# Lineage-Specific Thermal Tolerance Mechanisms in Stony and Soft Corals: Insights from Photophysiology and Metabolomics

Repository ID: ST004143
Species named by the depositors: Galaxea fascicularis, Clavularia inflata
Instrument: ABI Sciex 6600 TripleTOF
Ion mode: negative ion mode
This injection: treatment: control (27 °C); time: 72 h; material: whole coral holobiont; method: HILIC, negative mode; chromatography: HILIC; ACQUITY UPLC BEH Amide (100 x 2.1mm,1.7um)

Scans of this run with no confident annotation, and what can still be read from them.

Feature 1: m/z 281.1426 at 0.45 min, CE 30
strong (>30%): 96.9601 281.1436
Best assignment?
Ion C12H25O5S-, likely [M-H]- of C12H26O5S; structure open.
Possible structures for C12H26O5S [M-H]- (probability): 12-hydroxydodecyl hydrogen sulfate, O=S(=O)(O)OCCCCCCCCCCCCO (12%) | 2-hydroxydodecyl hydrogen sulfate, CCCCCCCCCCC(O)COS(=O)(=O)O (6%) | something else (82%)

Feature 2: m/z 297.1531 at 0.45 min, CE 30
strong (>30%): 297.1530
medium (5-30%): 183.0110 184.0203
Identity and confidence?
Tentatively 4-decan-3-ylbenzenesulfonic acid, CCCCCCCC(CC)c1ccc(S(=O)(=O)O)cc1 or a related isomer (C16H26O3S, [M-H]-).
Possible structures for C16H26O3S [M-H]- (probability): 4-decan-2-ylbenzenesulfonic acid, CCCCCCCCC(C)c1ccc(S(=O)(=O)O)cc1 (18%) | 4-decan-3-ylbenzenesulfonic acid, CCCCCCCC(CC)c1ccc(S(=O)(=O)O)cc1 (7%) | C10-LAS, CCCCCCC(CCC)c1ccc(S(=O)(=O)O)cc1 (5%) | 4-decan-5-ylbenzenesulfonic acid, CCCCCC(CCCC)c1ccc(S(=O)(=O)O)cc1 (3%) | something else (67%)

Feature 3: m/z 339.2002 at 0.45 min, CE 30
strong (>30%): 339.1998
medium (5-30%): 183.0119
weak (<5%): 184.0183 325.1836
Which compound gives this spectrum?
Ion formula probably C19H31O3S-.
Possible structures for C19H32O3S [M-H]- (probability): 4-tridecan-3-ylbenzenesulfonic acid, CCCCCCCCCCC(CC)c1ccc(S(=O)(=O)O)cc1 (15%) | 4-(5-methyldodecan-3-yl)benzenesulfonic acid, CCCCCCCC(C)CC(CC)c1ccc(S(=O)(=O)O)cc1 (3%) | something else (82%)

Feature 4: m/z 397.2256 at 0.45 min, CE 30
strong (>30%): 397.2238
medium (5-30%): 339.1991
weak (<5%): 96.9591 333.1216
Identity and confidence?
Ion formula probably C18H37O7S-.

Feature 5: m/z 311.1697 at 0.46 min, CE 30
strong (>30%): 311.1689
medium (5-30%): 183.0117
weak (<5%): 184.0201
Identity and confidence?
Tentatively 4-undecan-2-ylbenzenesulfonic acid, CCCCCCCCCC(C)c1ccc(S(=O)(=O)O)cc1 or a related isomer (C17H28O3S, [M-H]-).
Possible structures for C17H28O3S [M-H]- (probability): 4-undecan-2-ylbenzenesulfonic acid, CCCCCCCCCC(C)c1ccc(S(=O)(=O)O)cc1 (16%) | 4-undecan-3-ylbenzenesulfonic acid, CCCCCCCCC(CC)c1ccc(S(=O)(=O)O)cc1 (5%) | C11-LAS, CCCCCCC(CCCC)c1ccc(S(=O)(=O)O)cc1 (4%) | something else (75%)

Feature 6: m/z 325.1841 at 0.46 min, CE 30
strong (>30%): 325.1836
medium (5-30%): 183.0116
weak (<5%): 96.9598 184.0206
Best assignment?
Tentatively Dodecylbenzenesulfonic acid, CCCCCCCCCCCCc1ccc(S(=O)(=O)O)cc1 or a related isomer (C18H30O3S, [M-H]-).
Possible structures for C18H30O3S [M-H]- (probability): Dodecylbenzenesulfonic acid, CCCCCCCCCCCCc1ccc(S(=O)(=O)O)cc1 (48%) | 4-dodecan-3-ylbenzenesulfonic acid, CCCCCCCCCC(CC)c1ccc(S(=O)(=O)O)cc1 (8%) | 2-dodecylbenzenesulfonic acid, CCCCCCCCCCCCc1ccccc1S(=O)(=O)O (5%) | 4-(4,6,8-trimethylnonan-2-yl)benzenesulfonic acid, CC(C)CC(C)CC(C)CC(C)c1ccc(S(=O)(=O)O)cc1 (4%) | something else (35%)

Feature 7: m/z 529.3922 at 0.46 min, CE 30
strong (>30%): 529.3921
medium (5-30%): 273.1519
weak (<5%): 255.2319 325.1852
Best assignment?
Ion formula C33H53O5-; adduct and structure open. This scan alone may not settle the call.

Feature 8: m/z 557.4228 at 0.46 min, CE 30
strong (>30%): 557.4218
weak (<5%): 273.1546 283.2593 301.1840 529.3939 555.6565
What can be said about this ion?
Precursor loses C2H4 to 529.3939. Ion formula probably C35H57O5-. Another ion of the same compound would help confirm this.

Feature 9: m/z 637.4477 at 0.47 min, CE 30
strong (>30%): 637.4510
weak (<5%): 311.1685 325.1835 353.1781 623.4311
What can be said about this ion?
Ion formula probably C40H61O6-. This scan alone may not settle the call.
Possible structures for C40H62O6 [M-H]- (probability): CC(C)(C)c1cc(O)cc(C(C)(C)C)c1CCC(=O)OCCCCCCOC(=O)CCc1c(C(C)(C)C)cc(O)cc1C(C)(C)C (10%) | something else (90%)

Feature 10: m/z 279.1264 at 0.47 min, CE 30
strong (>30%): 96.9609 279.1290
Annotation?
Ion C12H23O5S-, likely [M-H]- of C12H24O5S; structure open.

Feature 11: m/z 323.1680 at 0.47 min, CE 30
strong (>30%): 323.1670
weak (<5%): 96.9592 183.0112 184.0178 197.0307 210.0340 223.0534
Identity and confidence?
Ion formula C18H27O3S-; adduct and structure open. Another ion of the same compound would help confirm this.

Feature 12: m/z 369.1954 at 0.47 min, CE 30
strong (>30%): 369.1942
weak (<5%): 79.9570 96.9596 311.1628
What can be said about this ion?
Tentatively C12-ae1s (tentative), CCCCCCCCCCCCOCCOS(=O)(=O)O or a related isomer (C14H30O5S, [M+CH3COO]-). Another ion of the same compound would help confirm this.

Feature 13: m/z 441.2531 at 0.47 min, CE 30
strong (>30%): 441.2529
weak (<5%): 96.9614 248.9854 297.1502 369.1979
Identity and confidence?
Ion formula probably C20H41O8S-. Another ion of the same compound would help confirm this.

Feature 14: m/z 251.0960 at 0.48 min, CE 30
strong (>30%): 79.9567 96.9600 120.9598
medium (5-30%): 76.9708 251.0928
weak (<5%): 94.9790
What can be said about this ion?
Ion C10H19O5S-, likely [M-H]- of C10H20O5S; structure open. Likely class: Organic sulfonic acids and derivatives. This scan alone may not settle the call.
Possible structures for C10H20O5S [M-H]- (probability): 2-octoxy-2-oxoethanesulfonic acid, CCCCCCCCOC(=O)CS(=O)(=O)O (42%) | 2-(6-methylheptoxy)-2-oxoethanesulfonic acid, CC(C)CCCCCOC(=O)CS(=O)(=O)O (5%) | CCCCC(CC)COC(=O)CS(=O)(=O)O (in silico) (5%) | something else (48%)

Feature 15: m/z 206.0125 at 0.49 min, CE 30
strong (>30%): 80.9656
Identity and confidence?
Ion C6H8NO5S-, likely [M-H]- of C6H9NO5S; structure open.
Possible structures for C6H9NO5S [M-H]- (probability): 1-ethyl-2,5-dioxopyrrolidine-3-sulfonic acid, CCN1C(=O)CC(S(=O)(=O)O)C1=O (15%) | something else (85%)

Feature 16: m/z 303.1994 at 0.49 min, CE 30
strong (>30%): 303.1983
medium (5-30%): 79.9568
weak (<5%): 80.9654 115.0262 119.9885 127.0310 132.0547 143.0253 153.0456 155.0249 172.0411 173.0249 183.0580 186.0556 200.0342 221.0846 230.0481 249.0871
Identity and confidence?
Ion formula probably C16H31O3S-. Another ion of the same compound would help confirm this.

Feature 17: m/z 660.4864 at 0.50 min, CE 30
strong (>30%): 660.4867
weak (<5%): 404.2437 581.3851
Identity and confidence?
Ion formula probably C39H66NO7-. Another ion of the same compound would help confirm this.

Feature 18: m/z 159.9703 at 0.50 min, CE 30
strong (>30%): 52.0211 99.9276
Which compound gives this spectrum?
Ion formula probably C4H2NO4S-. This scan alone may not settle the call. Some main peaks are unassigned, so the spectrum may be mixed.

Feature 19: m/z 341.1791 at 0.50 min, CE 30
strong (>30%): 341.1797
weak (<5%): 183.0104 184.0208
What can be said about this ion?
Ion formula probably C18H29O4S-. Another ion of the same compound would help confirm this.

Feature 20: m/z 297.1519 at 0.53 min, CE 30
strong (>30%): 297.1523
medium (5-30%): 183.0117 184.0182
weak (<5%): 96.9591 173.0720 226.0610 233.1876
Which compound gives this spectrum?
Tentatively 4-decan-3-ylbenzenesulfonic acid, CCCCCCCC(CC)c1ccc(S(=O)(=O)O)cc1 or a related isomer (C16H26O3S, [M-H]-). Likely class: Benzene and substituted derivatives. This scan alone may not settle the call.

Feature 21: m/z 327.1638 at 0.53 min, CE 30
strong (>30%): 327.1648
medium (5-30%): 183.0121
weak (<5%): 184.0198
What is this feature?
Ion C17H27O4S-, likely [M-H]- of C17H28O4S; structure open.

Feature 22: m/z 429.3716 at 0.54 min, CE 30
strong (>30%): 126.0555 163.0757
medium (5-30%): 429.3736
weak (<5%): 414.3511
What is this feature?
[M-H]- of C29H50O2; probably alpha-Tocopherol, Cc1c(C)c2c(c(C)c1O)CCC(C)(CCCC(C)CCCC(C)CCCC(C)C)O2 or a near isomer.
Possible structures for C29H50O2 [M-H]- (probability): alpha-Tocopherol, Cc1c(C)c2c(c(C)c1O)CCC(C)(CCCC(C)CCCC(C)CCCC(C)C)O2 (47%) | Cc1c(C)c2c(c(C)c1O)CC(CCCC(C)CCCC(C)CCCC(C)C)C(C)O2 (10%) | Cc1c(C)c2c(c(C)c1O)OCC(C)(CCCC(C)CCCC(C)CCCC(C)C)C2 (6%) | 2-hexadecyl-2,5,7,8-tetramethyl-3,4-dihydrochromen-6-ol, CCCCCCCCCCCCCCCCC1(C)CCc2c(C)c(O)c(C)c(C)c2O1 (6%) | Cc1c(C)c2c(c(C)c1O)CCC(C)(CCCC(C)CC(C)CCCCCC(C)C)O2 (4%) | something else (27%)

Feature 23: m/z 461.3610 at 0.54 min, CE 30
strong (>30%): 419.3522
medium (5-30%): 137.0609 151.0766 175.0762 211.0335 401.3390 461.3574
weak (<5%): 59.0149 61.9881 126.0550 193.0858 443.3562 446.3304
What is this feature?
Precursor loses C2H2O to 419.3522. Ion C29H49O4-, likely [M-H]- of C29H50O4; structure open. This scan alone may not settle the call.
Possible structures for C29H50O4 [M-H]- (probability): Alpha-Tocospiro A, CC(=O)C1(O)C(C)=C(C)C(=O)C12CCC(C)(CCCC(C)CCCC(C)CCCC(C)C)O2 (6%) | CC1=C(CCC(C)(O)CCCC(C)CCCC(C)CCCC(C)C)C(=O)C2(C)OC2(C)C1=O (6%) | something else (88%)

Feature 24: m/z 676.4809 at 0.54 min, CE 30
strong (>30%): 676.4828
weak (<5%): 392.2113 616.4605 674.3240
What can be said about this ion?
Precursor loses C2H4O2 to 616.4605. Ion formula probably C36H70NO8S-.

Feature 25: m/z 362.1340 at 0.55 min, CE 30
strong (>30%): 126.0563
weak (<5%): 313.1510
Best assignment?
Ion formula probably C17H20N3O6-. Another ion of the same compound would help confirm this.
